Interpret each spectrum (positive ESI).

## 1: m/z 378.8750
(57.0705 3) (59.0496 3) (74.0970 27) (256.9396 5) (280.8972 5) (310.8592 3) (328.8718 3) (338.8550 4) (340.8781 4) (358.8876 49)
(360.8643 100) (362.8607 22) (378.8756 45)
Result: Likely inorganic or metal-containing ion. Estimated probability 0.80. Retention time: 42 s.

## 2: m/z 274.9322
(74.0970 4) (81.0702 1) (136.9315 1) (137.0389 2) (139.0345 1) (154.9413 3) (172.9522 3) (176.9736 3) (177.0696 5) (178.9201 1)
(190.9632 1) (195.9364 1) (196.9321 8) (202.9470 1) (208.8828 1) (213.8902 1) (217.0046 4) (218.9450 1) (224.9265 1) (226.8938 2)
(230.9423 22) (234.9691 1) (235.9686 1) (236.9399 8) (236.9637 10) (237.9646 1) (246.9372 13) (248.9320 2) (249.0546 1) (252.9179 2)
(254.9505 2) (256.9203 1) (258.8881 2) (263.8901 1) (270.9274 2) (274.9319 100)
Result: Likely inorganic or metal-containing ion. Estimated probability 0.80. Retention time: 40 s.

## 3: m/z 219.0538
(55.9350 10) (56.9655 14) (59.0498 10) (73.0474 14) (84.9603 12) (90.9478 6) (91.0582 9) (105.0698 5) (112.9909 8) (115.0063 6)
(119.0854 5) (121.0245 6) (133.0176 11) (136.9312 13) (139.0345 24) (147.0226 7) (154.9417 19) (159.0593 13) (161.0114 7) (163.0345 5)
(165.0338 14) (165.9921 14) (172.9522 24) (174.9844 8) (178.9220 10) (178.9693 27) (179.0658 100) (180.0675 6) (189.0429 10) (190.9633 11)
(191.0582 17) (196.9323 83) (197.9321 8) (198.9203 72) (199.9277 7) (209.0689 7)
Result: Losses from the precursor: CH2O to 189.0429. Retention time: 42 s.

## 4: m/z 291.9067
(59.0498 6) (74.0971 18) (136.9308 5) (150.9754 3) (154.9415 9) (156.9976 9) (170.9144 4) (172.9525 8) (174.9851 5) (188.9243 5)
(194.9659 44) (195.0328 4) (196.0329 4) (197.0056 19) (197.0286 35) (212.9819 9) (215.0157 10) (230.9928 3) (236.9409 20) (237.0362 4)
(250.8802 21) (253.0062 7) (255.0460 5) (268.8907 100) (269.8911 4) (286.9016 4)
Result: Fragments with one fitting formula: 74.0971 C4H12N+, 59.0498 C3H7O+. Retention time: 46 s.

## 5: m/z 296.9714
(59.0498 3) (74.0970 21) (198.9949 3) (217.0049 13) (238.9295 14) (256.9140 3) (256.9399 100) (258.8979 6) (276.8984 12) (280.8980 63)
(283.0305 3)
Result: Losses from the precursor: HPO3 to 217.0049. Fragments with one fitting formula: 74.0970 C4H12N+. Retention time: 45 s.

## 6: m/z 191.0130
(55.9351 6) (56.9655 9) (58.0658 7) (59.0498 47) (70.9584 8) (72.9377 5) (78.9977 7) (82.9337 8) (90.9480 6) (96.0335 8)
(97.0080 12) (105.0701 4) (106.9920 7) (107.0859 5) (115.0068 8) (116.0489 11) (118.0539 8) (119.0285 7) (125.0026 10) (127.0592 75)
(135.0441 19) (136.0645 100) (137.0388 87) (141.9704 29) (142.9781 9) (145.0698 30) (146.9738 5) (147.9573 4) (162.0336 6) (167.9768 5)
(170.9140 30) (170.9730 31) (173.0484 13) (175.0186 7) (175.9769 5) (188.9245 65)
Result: Fragments with one fitting formula: 59.0498 C3H7O+. Retention time: 46 s.

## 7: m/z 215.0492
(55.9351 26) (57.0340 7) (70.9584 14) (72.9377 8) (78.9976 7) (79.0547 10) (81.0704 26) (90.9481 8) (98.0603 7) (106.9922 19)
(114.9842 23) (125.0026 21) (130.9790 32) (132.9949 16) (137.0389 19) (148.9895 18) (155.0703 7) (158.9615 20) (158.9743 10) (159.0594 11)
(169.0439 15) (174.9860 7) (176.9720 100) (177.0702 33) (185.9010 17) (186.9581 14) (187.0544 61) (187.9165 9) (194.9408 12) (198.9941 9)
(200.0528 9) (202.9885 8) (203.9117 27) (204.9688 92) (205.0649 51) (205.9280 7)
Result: Losses from the precursor: CO to 187.0544, CH2O2 to 169.0439. Fragments with one fitting formula: 155.0703 C8H11O3+, 98.0603 C5H8NO+, 81.0704 C6H9+, 79.0547 C6H7+, 57.0340 C3H5O+. Retention time: 38 s.

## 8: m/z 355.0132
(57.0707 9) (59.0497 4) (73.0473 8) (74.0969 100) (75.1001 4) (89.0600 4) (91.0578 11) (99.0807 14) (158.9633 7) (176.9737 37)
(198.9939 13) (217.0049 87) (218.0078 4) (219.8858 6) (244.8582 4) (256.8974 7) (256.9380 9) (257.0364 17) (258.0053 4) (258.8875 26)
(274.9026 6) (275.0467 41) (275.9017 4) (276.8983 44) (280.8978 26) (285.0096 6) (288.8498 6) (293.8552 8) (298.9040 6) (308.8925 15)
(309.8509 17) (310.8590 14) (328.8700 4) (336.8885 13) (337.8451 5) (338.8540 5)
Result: Losses from the precursor: H3PO4 to 257.0364. Fragments with one fitting formula: 99.0807 C6H11O+, 74.0969 C4H12N+. Retention time: 40 s.

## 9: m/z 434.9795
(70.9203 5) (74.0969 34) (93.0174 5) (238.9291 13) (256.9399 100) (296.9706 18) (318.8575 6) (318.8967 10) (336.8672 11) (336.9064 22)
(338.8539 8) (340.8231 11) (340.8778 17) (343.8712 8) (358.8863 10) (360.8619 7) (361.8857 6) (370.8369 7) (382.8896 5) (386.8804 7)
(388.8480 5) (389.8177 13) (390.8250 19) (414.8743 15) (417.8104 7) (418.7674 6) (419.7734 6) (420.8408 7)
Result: Likely inorganic or metal-containing ion. Estimated probability 0.80. Retention time: 39 s.

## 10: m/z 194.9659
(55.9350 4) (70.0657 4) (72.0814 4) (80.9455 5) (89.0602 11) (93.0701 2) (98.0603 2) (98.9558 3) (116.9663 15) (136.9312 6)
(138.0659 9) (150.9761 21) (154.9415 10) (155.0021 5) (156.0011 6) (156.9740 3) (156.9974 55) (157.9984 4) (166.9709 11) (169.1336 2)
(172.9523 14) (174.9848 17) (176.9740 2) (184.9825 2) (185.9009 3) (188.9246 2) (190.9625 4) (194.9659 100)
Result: Losses from the precursor: CO to 166.9709, CO2 to 150.9761. Retention time: 38 s.

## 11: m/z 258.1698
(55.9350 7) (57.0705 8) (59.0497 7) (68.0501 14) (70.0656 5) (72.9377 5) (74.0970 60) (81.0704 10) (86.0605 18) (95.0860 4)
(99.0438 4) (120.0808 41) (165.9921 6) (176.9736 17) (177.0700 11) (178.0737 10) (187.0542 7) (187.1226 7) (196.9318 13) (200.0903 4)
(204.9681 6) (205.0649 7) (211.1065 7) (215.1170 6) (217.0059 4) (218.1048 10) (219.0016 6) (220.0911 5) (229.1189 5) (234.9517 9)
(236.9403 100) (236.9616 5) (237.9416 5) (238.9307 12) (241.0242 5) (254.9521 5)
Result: Best ion formula, uncertain: C13H24NO4+. Retention time: 41 s.

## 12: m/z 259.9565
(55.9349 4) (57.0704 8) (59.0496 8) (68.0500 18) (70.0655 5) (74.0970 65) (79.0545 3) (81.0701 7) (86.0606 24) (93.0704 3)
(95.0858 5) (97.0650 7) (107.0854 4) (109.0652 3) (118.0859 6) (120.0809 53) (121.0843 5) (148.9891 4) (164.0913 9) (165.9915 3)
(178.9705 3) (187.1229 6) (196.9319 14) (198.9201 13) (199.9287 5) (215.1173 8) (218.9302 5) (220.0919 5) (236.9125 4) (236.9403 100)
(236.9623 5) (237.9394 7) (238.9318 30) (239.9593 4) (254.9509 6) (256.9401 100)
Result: Fragments with one fitting formula: 59.0496 C3H7O+, 57.0704 C4H9+. Retention time: 39 s.

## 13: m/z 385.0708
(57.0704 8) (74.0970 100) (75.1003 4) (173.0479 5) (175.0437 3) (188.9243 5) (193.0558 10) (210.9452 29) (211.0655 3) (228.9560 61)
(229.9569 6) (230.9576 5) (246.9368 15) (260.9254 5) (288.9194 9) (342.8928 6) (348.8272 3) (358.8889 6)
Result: Likely inorganic or metal-containing ion. Estimated probability 0.65. Retention time: 47 s.

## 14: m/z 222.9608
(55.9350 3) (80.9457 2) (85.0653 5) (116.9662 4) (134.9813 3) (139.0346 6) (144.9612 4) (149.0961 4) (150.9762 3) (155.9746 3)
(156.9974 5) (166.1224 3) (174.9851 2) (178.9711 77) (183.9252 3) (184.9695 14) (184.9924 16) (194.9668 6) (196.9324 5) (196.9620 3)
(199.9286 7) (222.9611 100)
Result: Likely inorganic or metal-containing ion. Estimated probability 0.80. Retention time: 41 s.

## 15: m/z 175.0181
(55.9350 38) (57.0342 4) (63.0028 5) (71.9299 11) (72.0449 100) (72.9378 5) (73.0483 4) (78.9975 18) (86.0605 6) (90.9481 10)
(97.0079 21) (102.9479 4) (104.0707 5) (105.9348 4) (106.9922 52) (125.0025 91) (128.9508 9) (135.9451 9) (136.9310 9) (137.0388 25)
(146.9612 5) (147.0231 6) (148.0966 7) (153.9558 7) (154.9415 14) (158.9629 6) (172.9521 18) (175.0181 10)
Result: Fragments with one fitting formula: 72.0449 C3H6NO+. Retention time: 40 s.

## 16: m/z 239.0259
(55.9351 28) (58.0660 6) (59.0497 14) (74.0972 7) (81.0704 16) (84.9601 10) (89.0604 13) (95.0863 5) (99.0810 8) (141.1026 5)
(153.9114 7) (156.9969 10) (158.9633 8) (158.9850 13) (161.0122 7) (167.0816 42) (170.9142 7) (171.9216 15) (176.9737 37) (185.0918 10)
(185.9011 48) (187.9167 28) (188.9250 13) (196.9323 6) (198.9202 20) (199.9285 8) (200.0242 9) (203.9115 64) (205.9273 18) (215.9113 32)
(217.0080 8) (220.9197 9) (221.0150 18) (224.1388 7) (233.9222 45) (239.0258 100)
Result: No confident match or formula. Retention time: 44 s.

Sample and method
Source given for the study: environmental samples
MS platform: Q Exactive HF
Study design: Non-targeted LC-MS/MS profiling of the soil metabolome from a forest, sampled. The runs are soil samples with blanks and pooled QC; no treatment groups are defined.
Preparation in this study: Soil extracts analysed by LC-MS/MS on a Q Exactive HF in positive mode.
Run details: method: positive mode LC-MS/MS, Q Exactive HF; setting: forest; material: forest soil
Title: Tuebingen Forest Soil Meta-Metabolome
Repository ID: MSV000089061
